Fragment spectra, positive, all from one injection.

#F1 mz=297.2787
297.2784 = 425 "C19H37O2+ precursor"
257.2669 = 235
256.2633 = 1000
253.2527 = 63 "C17H33O+ loss of C2H4O"
163.1480 = 63 "C12H19+ loss of C7H18O2"
149.1326 = 69 "C11H17+ loss of C8H20O2"
137.1324 = 83 "C10H17+ loss of C9H20O2"
135.1170 = 68 "C10H15+ loss of C9H22O2"
123.1171 = 173
121.1015 = 85 "C9H13+ loss of C10H24O2"
111.1171 = 86 "C8H15+ loss of C11H22O2"
109.1015 = 290 "C8H13+ loss of C11H24O2"
97.1017 = 221 "C7H13+"
95.0860 = 361 "C7H11+"
88.0763 = 68
85.0654 = 101 "C5H9O+"
83.0861 = 198 "C6H11+"
81.0705 = 236 "C6H9+"
Which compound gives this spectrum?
Likely formula C19H36O2 ([M+H]+, ion C19H37O2+). Confidence 0.85. Eluted at 5.7 min.

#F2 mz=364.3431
347.3196 = 31
303.2316 = 31
152.0999 = 84
151.0965 = 1000 "C6H15O4+"
133.0860 = 188
109.1015 = 35
107.0707 = 55 "C4H11O3+"
97.1015 = 32
95.0861 = 35
90.0635 = 43
89.0603 = 896
85.1017 = 73 "C6H13+"
Which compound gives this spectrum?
Tentatively 2-[2-(2-tetradecoxyethoxy)ethoxy]ethanol, CCCCCCCCCCCCCCOCCOCCOCCO or a related isomer (C20H42O4, [M+NH4]+). Confidence 0.60. Eluted at 5.8 min.
Structure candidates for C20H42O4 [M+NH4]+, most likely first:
  2-[2-(2-tetradecoxyethoxy)ethoxy]ethanol, CCCCCCCCCCCCCCOCCOCCOCCO, p=60%
  other, p=40%

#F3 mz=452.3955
435.3685 = 40
240.1520 = 108
239.1488 = 787 "C10H23O6+"
195.1229 = 48 "C8H19O5+"
177.1122 = 118
151.0965 = 69 "C6H15O4+"
134.0894 = 58
133.0861 = 697
107.0707 = 30
90.0636 = 49
89.0603 = 1000
85.1018 = 51 "C6H13+"
Which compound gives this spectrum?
Likely CCCCCCCCCCCCCCOCCOCCOCCOCCOCCO or a close isomer (C24H50O6, [M+NH4]+). Confidence 0.74. Eluted at 5.8 min.
Structure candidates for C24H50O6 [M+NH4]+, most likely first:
  CCCCCCCCCCCCCCOCCOCCOCCOCCOCCO, p=74%
  other, p=26%

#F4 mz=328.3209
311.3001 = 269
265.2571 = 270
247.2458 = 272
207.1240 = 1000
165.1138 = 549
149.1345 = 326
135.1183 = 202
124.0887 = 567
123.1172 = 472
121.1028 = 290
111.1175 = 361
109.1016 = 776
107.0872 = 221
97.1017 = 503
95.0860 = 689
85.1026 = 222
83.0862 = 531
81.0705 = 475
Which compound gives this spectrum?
Ion formula probably C20H42NO2+. Eluted at 5.6 min.

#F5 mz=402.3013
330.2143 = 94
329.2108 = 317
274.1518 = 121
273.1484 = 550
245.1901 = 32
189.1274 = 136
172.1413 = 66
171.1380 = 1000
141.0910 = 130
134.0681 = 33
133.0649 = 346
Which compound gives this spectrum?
Candidate ion formulas, none certain: C25H40NO3+ 0.77. The first would be C25H39NO3 as [M+H]+. Assuming C25H40NO3+: fragments: 329.2108 C21H29O3+, 273.1484 C17H21O3+, 189.1274 C13H17O+, 171.1380 C10H19O2+, 141.0910 C8H13O2+, 133.0649 C9H9O+. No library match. Eluted at 5.7 min.

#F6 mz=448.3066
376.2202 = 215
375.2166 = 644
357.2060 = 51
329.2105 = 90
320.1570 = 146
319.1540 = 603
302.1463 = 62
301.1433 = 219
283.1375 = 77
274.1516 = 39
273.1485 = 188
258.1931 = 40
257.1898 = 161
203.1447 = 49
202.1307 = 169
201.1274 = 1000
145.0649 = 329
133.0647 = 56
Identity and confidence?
Candidate ion formulas, none certain: C26H42NO5+ 0.81. Assuming C26H42NO5+: fragment formulas: 375.2166 C22H31O5+, 319.1540 C18H23O5+, 273.1485 C17H21O3+, 257.1898 C18H25O+, 201.1274 C14H17O+, 145.0649 C10H9O+, 133.0647 C9H9O+. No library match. Eluted at 5.6 min.

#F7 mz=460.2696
415.2114 = 56 "C24H31O6+ loss of C2H7N"
295.2271 = 112 "C18H31O3+ loss of C8H7NO3"
281.1426 = 31
135.0806 = 245 "C9H11O+"
120.0906 = 101
119.0858 = 1000 "C9H11+"
107.0872 = 64
Annotation?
Ion formula probably C26H38NO6+. A better scan would help confirm this. Confidence 0.79. Eluted at 5.7 min.

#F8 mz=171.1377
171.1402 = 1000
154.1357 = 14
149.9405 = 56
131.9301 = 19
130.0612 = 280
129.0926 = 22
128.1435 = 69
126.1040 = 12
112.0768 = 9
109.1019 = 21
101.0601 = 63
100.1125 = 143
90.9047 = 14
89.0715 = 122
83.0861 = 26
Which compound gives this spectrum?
Small ions: 109.1019 C8H13+, 101.0601 C5H9O2+, 100.1125 C6H14N+, 83.0861 C6H11+. Formula: undetermined. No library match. Eluted at 5.7 min.

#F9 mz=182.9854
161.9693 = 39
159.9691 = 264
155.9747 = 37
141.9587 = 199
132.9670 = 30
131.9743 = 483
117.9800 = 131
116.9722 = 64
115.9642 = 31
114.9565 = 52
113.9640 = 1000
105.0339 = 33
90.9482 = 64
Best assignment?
Reads as inorganic or metal-containing ion. Confidence 0.80. Eluted at 5.7 min.

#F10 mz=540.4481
540.4441 = 45 "C28H62NO8+ precursor"
340.3208 = 73
328.2048 = 93
327.2010 = 446 "C14H31O8+"
283.1805 = 49
239.1493 = 46 "C10H23O6+"
221.1426 = 31
177.1151 = 209
134.0915 = 52
133.0879 = 808
90.0647 = 50
89.0613 = 1000
85.1028 = 44
What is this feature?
Composition C28H62NO8+; not identified further. Class: Organooxygen compounds. A better scan would help confirm this. Confidence 0.97. Eluted at 5.8 min.

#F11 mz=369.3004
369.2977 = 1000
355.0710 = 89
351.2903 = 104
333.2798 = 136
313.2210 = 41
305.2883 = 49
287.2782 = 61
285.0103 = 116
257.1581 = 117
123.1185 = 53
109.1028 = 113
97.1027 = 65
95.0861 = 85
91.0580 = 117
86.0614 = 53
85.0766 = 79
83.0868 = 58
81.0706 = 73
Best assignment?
Losses from the precursor: H2O to 351.2903, 2 H2O to 333.2798. Small ions: 95.0861 C7H11+, 85.0766 C4H9N2+, 81.0706 C6H9+. Formula: undetermined. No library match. Eluted at 5.8 min.

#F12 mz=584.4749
372.2321 = 69
371.2272 = 307 "C16H35O9+"
221.1380 = 44 "C10H21O5+"
177.1121 = 235 "C8H17O4+"
134.0895 = 61
133.0860 = 743 "C6H13O3+"
90.0645 = 38
89.0602 = 1000 "C4H9O2+"
87.0447 = 60 "C4H7O2+"
85.1026 = 43
85.0775 = 37
Which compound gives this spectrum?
Tentatively CCCCCCCCCCCCCCOCCOCCOCCOCCOCCOCCOCCOCCO or a related isomer (C30H62O9, [M+NH4]+). Confidence 0.59. Eluted at 5.7 min.
Structure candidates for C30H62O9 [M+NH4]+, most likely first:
  CCCCCCCCCCCCCCOCCOCCOCCOCCOCCOCCOCCOCCO, p=59%
  other, p=41%

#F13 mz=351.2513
351.2505 = 1000 "C19H36NaO4+ precursor"
335.2944 = 433
317.2836 = 86
306.2491 = 64
305.2447 = 276 "C18H34NaO2+ loss of CH2O2"
152.1000 = 75
151.0965 = 679 "C6H15O4+"
137.1326 = 75 "C10H17+"
133.0861 = 80
123.1170 = 147
121.1015 = 76 "C9H13+"
109.1016 = 266 "C8H13+"
107.0872 = 64
97.1017 = 109 "C7H13+"
95.0860 = 347 "C7H11+"
89.0602 = 527
83.0861 = 112 "C6H11+"
81.0705 = 296 "C6H9+"
What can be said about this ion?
Likely formula C19H36O4 ([M+Na]+, ion C19H36NaO4+). Confidence 0.84. Eluted at 5.7 min.

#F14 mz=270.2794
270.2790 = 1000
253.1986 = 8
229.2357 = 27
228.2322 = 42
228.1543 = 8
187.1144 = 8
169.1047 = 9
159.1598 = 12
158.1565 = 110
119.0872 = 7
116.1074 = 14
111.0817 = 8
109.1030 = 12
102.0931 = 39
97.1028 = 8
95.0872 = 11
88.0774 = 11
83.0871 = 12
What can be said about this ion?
Composition C17H36NO+; not identified further. A better scan would help confirm this. Eluted at 5.8 min.

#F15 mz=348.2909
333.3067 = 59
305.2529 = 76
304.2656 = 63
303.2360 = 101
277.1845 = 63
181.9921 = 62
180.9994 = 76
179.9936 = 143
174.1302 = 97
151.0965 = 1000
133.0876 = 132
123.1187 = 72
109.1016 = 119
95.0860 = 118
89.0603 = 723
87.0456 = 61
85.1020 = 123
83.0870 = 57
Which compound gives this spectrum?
Small ions: 109.1016 C8H13+, 95.0860 C7H11+, 89.0603 C4H9O2+. Possible markers: 89.0603 (polyethylene glycol unit). Formula: undetermined. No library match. Eluted at 5.6 min.

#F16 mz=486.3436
486.3441 = 179 "C26H48NO7+ precursor"
441.3204 = 230 "C25H45O6+ loss of CH3NO"
316.1842 = 240
315.1802 = 1000 "C16H27O6+ loss of C10H21NO"
291.2316 = 193 "C19H31O2+ loss of C7H17NO5"
247.2057 = 167 "C17H27O+"
209.1204 = 196 "C15H15N+•"
177.1146 = 77
165.0911 = 475 "C10H13O2+"
147.0823 = 98
133.0861 = 539
123.1185 = 69
122.0697 = 84
121.0651 = 665 "C8H9O+"
109.1026 = 68
93.0712 = 75
89.0603 = 635
85.1019 = 282 "C6H13+"
Annotation?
Likely formula C26H44O7 ([M+NH4]+, ion C26H48NO7+). Confidence 0.75. Eluted at 5.6 min.
Structure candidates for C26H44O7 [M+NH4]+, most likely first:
  CCCCCCCCCc1ccc(OCCOCCOCCOCCOCCC(=O)O)cc1, p=13%
  other, p=87%

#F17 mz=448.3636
448.3607 = 68 "C24H50NO6+ precursor"
391.3232 = 38
384.3338 = 42
375.2222 = 82
319.1597 = 85
201.1276 = 150 "C14H17O+"
172.1439 = 80
171.1378 = 1000 "C10H19O2+"
149.0255 = 100
145.0662 = 77
141.1285 = 44 "C9H17O+"
133.0663 = 80
127.1131 = 35
110.0724 = 90
109.1029 = 93
95.0867 = 47 "C7H11+"
85.1024 = 47 "C6H13+"
83.0867 = 39
Identity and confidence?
Ion formula probably C24H50NO6+. Confidence 0.51. Eluted at 5.7 min.
Structure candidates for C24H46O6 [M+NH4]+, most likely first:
  2-[2-(2-octanoyloxyethoxy)ethoxy]ethyl decanoate, CCCCCCCCCC(=O)OCCOCCOCCOC(=O)CCCCCCC, p=34%
  other, p=66%

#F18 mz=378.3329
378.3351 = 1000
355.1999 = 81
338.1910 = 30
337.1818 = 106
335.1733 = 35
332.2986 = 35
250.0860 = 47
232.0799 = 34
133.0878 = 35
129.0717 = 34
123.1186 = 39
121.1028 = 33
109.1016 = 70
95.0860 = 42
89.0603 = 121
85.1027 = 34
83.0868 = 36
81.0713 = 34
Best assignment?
Ion formula probably C22H45NNaO2+. This ion alone may not settle the call. Eluted at 5.7 min.

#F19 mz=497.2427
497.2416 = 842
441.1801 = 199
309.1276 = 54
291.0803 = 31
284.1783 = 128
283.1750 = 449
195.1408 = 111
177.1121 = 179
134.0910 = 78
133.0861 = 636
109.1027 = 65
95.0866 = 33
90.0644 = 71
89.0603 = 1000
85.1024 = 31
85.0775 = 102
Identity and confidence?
Losses from the precursor: C4H8 to 441.1801. Small ions: 133.0861 C6H13O3+, 89.0603 C4H9O2+. Possible markers: 133.0861 (polyethylene glycol unit), 89.0603 (polyethylene glycol unit). Formula: undetermined. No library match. Eluted at 5.7 min.

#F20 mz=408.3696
391.3429 = 34
335.2795 = 43 "C18H39O5+ loss of C4H11N"
196.1260 = 109
195.1227 = 1000 "C8H19O5+"
177.1121 = 92
156.1385 = 49 "C9H18NO+"
151.0964 = 86 "C6H15O4+"
134.0894 = 40
133.0860 = 497
107.0706 = 92 "C4H11O3+"
90.0633 = 44
89.0602 = 940
85.1017 = 50 "C6H13+"
Annotation?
Tentatively 2-[2-[2-(2-tetradecoxyethoxy)ethoxy]ethoxy]ethanol, CCCCCCCCCCCCCCOCCOCCOCCOCCO or a related isomer (C22H46O5, [M+NH4]+). Confidence 0.68. Eluted at 5.8 min.
Structure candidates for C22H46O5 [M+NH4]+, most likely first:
  2-[2-[2-(2-tetradecoxyethoxy)ethoxy]ethoxy]ethanol, CCCCCCCCCCCCCCOCCOCCOCCOCCO, p=68%
  other, p=32%

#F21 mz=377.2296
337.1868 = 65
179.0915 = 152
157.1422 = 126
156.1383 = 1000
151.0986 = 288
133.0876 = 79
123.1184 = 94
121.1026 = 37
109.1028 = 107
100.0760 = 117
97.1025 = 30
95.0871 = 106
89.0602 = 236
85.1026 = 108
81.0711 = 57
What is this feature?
Ion formula probably C20H34NaO5+. This ion alone may not settle the call. Some main peaks are unassigned, so the spectrum may be mixed. Eluted at 5.8 min.

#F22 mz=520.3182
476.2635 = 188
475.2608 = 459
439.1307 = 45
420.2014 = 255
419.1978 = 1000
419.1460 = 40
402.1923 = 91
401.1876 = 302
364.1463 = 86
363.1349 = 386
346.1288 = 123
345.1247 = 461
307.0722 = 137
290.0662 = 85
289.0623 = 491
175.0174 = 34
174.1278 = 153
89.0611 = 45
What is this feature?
Losses from the precursor: C2H7N to 475.2608. Small ions: 174.1278 C12H16N+. Formula: undetermined. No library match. Eluted at 5.7 min.

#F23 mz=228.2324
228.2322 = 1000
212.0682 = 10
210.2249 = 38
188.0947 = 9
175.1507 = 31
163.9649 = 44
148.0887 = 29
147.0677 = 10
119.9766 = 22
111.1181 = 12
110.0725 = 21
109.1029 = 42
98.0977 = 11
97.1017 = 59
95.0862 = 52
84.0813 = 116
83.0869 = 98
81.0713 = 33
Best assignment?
Composition C14H30NO+; not identified further. A better scan would help confirm this. Eluted at 5.7 min.

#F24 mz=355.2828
355.2818 = 1000 "C19H40NaO4+ precursor"
339.3457 = 60
338.3416 = 397
321.3209 = 121
303.3040 = 81
149.1325 = 68 "C11H17+"
135.1187 = 79
123.1186 = 54
121.1014 = 66 "C9H13+"
114.0917 = 49
111.1172 = 90 "C8H15+"
111.0808 = 41 "C7H11O+"
109.1016 = 96 "C8H13+"
107.0859 = 49 "C8H11+"
97.1016 = 161 "C7H13+"
95.0860 = 134 "C7H11+"
83.0862 = 147 "C6H11+"
81.0705 = 89 "C6H9+"
Annotation?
Ion formula probably C19H40NaO4+. A better scan would help confirm this. Confidence 0.75. Eluted at 5.7 min.

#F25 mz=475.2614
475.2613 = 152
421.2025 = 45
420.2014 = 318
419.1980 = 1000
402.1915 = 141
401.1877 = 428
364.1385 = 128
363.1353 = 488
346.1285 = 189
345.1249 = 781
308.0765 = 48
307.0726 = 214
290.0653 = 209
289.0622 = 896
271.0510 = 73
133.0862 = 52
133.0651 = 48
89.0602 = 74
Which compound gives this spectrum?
Small ions: 133.0862 C6H13O3+, 89.0602 C4H9O2+. Candidate ion formulas, none certain: C27H40O5P+ 0.23. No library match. Eluted at 5.7 min.

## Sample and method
Listed for the study as a whole: Homo sapiens, environmental samples
Acquired on: Orbitrap (Q-Exactive)
Study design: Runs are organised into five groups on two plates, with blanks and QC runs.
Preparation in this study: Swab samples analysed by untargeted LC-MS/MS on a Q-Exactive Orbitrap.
Material: swab
